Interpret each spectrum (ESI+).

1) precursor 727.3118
mz = 615.2581 int = 0.18 label = C36H39O9+, mz = 481.2195 int = 0.32 label = C28H33O7+, mz = 480.2080 int = 0.17, mz = 479.2064 int = 0.87 label = C28H31O7+, mz = 385.1664 int = 0.44, mz = 367.1566 int = 0.19 label = C15H27O10+, mz = 287.1287 int = 0.51, mz = 273.1126 int = 0.39, mz = 249.1092 int = 0.31, mz = 248.1015 int = 0.19, mz = 247.0946 int = 0.17 label = C14H15O4+, mz = 237.1089 int = 0.15, mz = 233.1171 int = 0.46 label = C14H17O3+, mz = 233.0801 int = 0.45 label = C13H13O4+, mz = 232.1077 int = 0.23 label = C14H16O3+•, mz = 231.1012 int = 1.00 label = C14H15O3+, mz = 219.1014 int = 0.35 label = C13H15O3+, mz = 217.0879 int = 0.21, mz = 203.1060 int = 0.28 label = C13H15O2+, mz = 193.0845 int = 0.26 label = C11H13O3+, mz = 181.0483 int = 0.32 label = C9H9O4+, mz = 175.1102 int = 0.24 label = C12H15O+, mz = 163.0387 int = 0.15 label = C9H7O3+, mz = 139.0378 int = 0.20 label = C7H7O3+, mz = 137.0572 int = 0.21, mz = 135.0428 int = 0.22 label = C8H7O2+, mz = 96.0513 int = 0.15, mz = 95.0485 int = 1.00 label = C6H7O+
ID: Best ion formula, uncertain: C42H47O11+. Another ion of the same compound would help confirm this. Retention 5.5 min.

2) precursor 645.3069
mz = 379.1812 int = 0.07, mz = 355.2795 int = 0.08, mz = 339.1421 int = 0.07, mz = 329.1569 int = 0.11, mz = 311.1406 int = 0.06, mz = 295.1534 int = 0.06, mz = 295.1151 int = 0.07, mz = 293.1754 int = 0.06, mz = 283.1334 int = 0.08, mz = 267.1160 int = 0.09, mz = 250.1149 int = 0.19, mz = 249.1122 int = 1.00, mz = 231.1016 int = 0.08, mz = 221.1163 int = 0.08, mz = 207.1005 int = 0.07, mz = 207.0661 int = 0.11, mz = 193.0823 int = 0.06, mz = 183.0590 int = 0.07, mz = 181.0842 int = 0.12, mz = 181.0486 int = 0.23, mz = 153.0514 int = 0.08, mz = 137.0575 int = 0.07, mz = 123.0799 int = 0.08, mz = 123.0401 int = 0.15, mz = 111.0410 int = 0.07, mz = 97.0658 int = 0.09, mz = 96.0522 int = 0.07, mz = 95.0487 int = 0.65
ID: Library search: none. No formula scored well. Low-mass fragments fit 95.0487 C6H7O+. Retention 5.6 min.

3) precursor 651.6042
mz = 649.4523 int = 0.09, mz = 356.2863 int = 0.06, mz = 355.2812 int = 0.35 label = C21H39O4+, mz = 353.1522 int = 0.06, mz = 329.1559 int = 0.06, mz = 327.3087 int = 0.27, mz = 326.3047 int = 1.00 label = C20H40NO2+, mz = 325.1635 int = 0.05, mz = 323.1474 int = 0.06, mz = 311.1435 int = 0.07, mz = 309.2789 int = 0.09 label = C20H37O2+, mz = 309.1680 int = 0.06, mz = 308.2945 int = 0.08 label = C20H38NO+, mz = 293.1366 int = 0.06, mz = 283.1166 int = 0.05, mz = 263.0884 int = 0.05, mz = 255.1174 int = 0.06, mz = 237.1113 int = 0.05 label = C13H17O4+, mz = 209.0790 int = 0.08 label = C11H13O4+, mz = 195.0965 int = 0.08, mz = 181.0857 int = 0.05 label = C10H13O3+, mz = 137.0959 int = 0.06 label = C9H13O+, mz = 137.0564 int = 0.06, mz = 123.0798 int = 0.10, mz = 123.0411 int = 0.10, mz = 121.1005 int = 0.06 label = C9H13+, mz = 111.0811 int = 0.06, mz = 97.0607 int = 0.05
ID: Best ion formula, uncertain: C40H79N2O4+. Retention 5.8 min.

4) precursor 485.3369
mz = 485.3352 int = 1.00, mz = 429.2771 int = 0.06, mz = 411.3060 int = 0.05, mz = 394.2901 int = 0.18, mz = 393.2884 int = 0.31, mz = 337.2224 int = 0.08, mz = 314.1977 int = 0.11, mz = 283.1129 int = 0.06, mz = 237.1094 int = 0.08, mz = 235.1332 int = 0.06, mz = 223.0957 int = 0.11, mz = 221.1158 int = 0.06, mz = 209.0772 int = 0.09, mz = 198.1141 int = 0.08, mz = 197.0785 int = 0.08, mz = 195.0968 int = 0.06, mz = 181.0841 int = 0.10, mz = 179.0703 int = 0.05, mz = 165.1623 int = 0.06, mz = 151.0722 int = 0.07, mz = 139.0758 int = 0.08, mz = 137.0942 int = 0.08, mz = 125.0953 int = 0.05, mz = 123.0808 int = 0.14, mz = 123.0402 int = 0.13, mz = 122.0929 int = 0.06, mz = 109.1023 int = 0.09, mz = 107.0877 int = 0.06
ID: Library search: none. No formula scored well. Low-mass fragments fit 165.1623 C12H21+. Retention 5.9 min.

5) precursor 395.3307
mz = 395.3315 int = 0.23 label = C28H43O+ (precursor), mz = 377.3209 int = 0.33, mz = 293.2263 int = 0.27 label = C22H29+, mz = 253.1951 int = 0.63 label = C19H25+, mz = 252.1852 int = 0.25, mz = 251.1797 int = 0.66, mz = 237.1639 int = 0.26 label = C18H21+, mz = 225.1639 int = 0.35 label = C17H21+, mz = 223.1477 int = 0.34 label = C17H19+, mz = 213.1639 int = 0.42 label = C16H21+, mz = 211.1484 int = 1.00, mz = 209.1322 int = 0.32 label = C16H17+, mz = 199.1474 int = 0.51 label = C15H19+, mz = 197.1326 int = 0.41 label = C15H17+, mz = 195.1156 int = 0.28 label = C15H15+, mz = 185.1319 int = 0.43 label = C14H17+, mz = 183.1165 int = 0.39 label = C14H15+, mz = 171.1164 int = 0.32 label = C13H15+, mz = 169.1010 int = 0.34 label = C13H13+, mz = 159.1157 int = 0.36 label = C12H15+, mz = 157.1007 int = 0.66 label = C12H13+, mz = 155.0851 int = 0.24 label = C12H11+, mz = 145.0997 int = 0.25 label = C11H13+, mz = 143.0853 int = 0.23 label = C11H11+, mz = 109.1003 int = 0.22 label = C8H13+, mz = 95.0847 int = 0.24 label = C7H11+, mz = 83.0854 int = 0.39 label = C6H11+, mz = 69.0696 int = 0.55 label = C5H9+
ID: The ion is C28H43O+. Likely class: Steroids and steroid derivatives. Retention 5.9 min.
Possible structures (probability): Cerevisterol, CC(C)C(C)C=CC(C)C1CCC2C3=CC(O)C4(O)CC(O)CCC4(C)C3CCC21C as [M+H-2H2O]+, p=17%; ergosta-5,7,22,24(28)-tetraen-3beta-ol, C=C(C=CC(C)C1CCC2C3=CC=C4CC(O)CCC4(C)C3CCC21C)C(C)C as [M+H]+, p=14%; 2beta,3beta,12alpha-trihydroxyergosta-7,22-diene, CC(C)C(C)C=CC(C)C1CCC2C3=CCC4CC(O)C(O)CC4(C)C3CC(O)C21C as [M+H-2H2O]+, p=6%; not listed, p=63%

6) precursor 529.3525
mz = 483.3452 int = 0.21 label = C31H47O4+, mz = 465.3323 int = 0.19 label = C31H45O3+, mz = 425.2694 int = 0.16, mz = 415.2863 int = 0.15, mz = 397.2718 int = 0.30 label = C26H37O3+, mz = 369.2771 int = 0.24 label = C25H37O2+, mz = 267.1196 int = 0.12, mz = 255.1198 int = 0.14, mz = 250.1132 int = 0.20, mz = 249.1119 int = 1.00 label = C14H17O4+, mz = 233.1165 int = 0.18 label = C14H17O3+, mz = 231.1021 int = 0.21, mz = 221.1175 int = 0.11, mz = 207.1021 int = 0.14, mz = 197.0792 int = 0.15 label = C10H13O4+, mz = 189.0897 int = 0.12 label = C12H13O2+, mz = 181.0851 int = 0.25 label = C10H13O3+, mz = 181.0495 int = 0.52 label = C9H9O4+, mz = 154.1213 int = 0.16, mz = 153.0550 int = 0.30, mz = 137.0963 int = 0.15 label = C9H13O+, mz = 137.0553 int = 0.18, mz = 125.0602 int = 0.13, mz = 123.0795 int = 0.21, mz = 123.0409 int = 0.17, mz = 96.0520 int = 0.11, mz = 95.0863 int = 0.17, mz = 95.0484 int = 0.87 label = C6H7O+
ID: Best ion formula, uncertain: C32H49O6+. Retention 5.9 min.

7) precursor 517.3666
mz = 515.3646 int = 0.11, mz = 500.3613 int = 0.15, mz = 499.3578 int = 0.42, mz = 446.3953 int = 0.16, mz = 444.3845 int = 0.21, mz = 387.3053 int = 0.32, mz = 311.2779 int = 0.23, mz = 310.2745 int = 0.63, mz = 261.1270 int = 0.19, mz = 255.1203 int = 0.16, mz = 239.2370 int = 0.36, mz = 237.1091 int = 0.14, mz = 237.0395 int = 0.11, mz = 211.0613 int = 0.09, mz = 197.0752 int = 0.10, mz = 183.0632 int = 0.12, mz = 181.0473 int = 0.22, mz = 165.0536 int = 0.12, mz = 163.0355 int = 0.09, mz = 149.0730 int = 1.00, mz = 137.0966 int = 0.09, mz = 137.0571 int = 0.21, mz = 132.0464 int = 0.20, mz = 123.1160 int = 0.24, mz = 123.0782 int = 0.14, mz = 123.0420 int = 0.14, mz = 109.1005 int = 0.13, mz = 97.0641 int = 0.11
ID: Best ion formula, uncertain: C27H53N2O5S+. Retention 6.1 min.

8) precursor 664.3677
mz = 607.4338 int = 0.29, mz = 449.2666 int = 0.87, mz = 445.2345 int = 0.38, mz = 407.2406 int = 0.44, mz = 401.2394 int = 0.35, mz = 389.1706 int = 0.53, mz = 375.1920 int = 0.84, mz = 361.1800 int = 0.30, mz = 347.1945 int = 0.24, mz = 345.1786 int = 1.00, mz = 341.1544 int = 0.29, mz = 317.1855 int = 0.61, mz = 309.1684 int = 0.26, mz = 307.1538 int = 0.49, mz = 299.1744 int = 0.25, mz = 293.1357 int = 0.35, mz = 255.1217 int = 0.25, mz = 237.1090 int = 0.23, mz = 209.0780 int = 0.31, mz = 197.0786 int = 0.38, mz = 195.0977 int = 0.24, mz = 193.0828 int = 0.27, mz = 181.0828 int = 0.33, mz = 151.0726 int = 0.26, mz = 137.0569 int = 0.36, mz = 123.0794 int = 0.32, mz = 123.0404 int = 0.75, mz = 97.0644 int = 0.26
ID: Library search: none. No formula scored well. Low-mass fragments fit 97.0644 C6H9O+. Retention 6.2 min.

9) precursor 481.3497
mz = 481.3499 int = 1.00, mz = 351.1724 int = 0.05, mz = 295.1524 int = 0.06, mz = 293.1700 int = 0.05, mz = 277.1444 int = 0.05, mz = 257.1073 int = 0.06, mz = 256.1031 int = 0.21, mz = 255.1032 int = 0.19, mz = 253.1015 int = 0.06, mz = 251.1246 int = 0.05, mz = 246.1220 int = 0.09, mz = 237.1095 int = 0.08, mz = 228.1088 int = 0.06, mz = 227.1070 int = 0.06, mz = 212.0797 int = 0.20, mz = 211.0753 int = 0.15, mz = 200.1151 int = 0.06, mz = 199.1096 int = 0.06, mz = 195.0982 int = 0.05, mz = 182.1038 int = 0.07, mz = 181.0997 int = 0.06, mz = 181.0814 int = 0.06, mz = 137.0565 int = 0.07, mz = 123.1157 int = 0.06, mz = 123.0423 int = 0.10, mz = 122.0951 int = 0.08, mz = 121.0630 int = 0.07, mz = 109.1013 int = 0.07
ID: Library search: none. No formula scored well. Low-mass fragments fit 123.1157 C9H15+, 122.0951 C8H12N+, 109.1013 C8H13+. Retention 6.4 min.

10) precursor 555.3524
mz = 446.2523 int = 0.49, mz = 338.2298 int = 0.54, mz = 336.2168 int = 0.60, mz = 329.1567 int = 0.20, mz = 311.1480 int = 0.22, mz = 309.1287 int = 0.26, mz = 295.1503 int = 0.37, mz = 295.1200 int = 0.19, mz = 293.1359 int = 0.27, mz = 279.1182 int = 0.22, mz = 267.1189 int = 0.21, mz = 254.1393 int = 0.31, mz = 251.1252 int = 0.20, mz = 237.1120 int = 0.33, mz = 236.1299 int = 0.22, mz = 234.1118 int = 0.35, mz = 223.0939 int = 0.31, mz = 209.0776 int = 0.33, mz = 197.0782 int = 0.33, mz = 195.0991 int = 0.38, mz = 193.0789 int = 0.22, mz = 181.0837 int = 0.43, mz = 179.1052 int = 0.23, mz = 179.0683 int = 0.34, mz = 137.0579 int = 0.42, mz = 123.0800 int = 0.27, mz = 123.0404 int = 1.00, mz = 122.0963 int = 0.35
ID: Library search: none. No formula scored well. Low-mass fragments fit 122.0963 C8H12N+. Retention 6.7 min.

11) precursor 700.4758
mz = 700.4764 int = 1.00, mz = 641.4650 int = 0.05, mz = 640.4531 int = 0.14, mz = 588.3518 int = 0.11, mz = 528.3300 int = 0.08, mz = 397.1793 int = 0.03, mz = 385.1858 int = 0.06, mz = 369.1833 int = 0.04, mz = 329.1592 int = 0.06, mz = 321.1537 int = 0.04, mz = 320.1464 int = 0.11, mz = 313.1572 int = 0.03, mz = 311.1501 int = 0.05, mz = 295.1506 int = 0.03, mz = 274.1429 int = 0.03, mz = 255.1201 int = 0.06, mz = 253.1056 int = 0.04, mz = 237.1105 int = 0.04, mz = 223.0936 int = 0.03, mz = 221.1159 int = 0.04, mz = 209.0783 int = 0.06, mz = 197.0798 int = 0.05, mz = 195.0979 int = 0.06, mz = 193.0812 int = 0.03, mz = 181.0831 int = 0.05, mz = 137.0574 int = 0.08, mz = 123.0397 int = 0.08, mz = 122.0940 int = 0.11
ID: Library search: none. No formula scored well. Mass differences fit C2H4O2 to 640.4531. Retention 7.2 min.

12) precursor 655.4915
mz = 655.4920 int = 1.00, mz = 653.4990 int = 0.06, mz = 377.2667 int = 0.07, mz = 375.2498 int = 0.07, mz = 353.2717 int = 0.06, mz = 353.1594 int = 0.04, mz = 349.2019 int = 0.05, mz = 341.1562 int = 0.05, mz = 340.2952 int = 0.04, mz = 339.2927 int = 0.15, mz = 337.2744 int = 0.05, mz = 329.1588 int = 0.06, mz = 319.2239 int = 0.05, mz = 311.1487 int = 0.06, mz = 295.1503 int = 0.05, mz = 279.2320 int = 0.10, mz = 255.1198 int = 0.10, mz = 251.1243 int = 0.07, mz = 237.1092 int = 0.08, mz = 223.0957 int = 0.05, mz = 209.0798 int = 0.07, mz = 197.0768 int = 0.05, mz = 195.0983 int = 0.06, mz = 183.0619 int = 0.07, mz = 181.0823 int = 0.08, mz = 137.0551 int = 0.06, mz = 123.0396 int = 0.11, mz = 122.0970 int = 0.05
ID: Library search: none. No formula scored well. Retention 7.3 min.

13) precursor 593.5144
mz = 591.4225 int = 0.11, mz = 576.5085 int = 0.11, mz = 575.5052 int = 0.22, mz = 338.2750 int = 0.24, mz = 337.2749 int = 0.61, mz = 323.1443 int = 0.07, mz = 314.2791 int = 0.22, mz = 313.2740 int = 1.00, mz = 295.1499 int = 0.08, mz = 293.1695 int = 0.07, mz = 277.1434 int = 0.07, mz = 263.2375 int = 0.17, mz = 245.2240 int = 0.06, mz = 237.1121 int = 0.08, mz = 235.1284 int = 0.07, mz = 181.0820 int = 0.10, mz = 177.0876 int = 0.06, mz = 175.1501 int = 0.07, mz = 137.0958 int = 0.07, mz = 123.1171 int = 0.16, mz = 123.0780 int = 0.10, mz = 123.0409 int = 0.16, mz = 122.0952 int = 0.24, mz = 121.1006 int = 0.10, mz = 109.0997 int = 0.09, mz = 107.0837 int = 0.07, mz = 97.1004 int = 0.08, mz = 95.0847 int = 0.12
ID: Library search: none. No formula scored well. Low-mass fragments fit 137.0958 C9H13O+, 123.1171 C9H15+, 122.0952 C8H12N+, 121.1006 C9H13+, 97.1004 C7H13+, 95.0847 C7H11+. Retention 7.5 min.

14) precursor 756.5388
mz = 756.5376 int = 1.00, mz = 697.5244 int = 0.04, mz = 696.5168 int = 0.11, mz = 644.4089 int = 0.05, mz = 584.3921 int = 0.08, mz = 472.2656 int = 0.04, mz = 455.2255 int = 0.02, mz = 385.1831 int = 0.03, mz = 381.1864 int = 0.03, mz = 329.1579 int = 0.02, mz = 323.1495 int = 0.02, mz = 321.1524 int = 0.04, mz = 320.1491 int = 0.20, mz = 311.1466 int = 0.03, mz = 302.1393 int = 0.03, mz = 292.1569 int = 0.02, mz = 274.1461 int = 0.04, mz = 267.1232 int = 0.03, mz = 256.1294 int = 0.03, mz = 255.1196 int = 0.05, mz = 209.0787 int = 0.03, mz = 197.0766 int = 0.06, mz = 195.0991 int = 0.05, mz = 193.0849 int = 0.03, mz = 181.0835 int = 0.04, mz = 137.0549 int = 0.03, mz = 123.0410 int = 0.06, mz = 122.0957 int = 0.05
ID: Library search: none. No formula scored well. Mass differences fit C2H4O2 to 696.5168. Low-mass fragments fit 122.0957 C8H12N+. Retention 7.8 min.

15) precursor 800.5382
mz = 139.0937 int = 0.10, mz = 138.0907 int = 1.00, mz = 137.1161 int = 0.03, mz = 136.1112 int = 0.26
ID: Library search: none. No formula scored well. Low-mass fragments fit 138.0907 C8H12NO+, 136.1112 C9H14N+. Retention 8.6 min.

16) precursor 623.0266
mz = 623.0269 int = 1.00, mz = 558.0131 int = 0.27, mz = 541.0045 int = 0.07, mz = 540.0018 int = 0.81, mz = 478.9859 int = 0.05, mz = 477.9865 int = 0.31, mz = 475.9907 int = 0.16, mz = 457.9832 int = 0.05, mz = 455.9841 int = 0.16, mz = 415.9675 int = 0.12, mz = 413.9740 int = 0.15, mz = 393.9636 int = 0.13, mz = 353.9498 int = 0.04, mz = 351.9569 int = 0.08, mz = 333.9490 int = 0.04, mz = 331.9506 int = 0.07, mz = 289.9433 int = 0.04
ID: Reads as inorganic or metal-containing ion. Retention 10.0 min.

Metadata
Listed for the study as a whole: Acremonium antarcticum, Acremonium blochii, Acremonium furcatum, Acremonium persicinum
Acquired on: impact HD
Preparation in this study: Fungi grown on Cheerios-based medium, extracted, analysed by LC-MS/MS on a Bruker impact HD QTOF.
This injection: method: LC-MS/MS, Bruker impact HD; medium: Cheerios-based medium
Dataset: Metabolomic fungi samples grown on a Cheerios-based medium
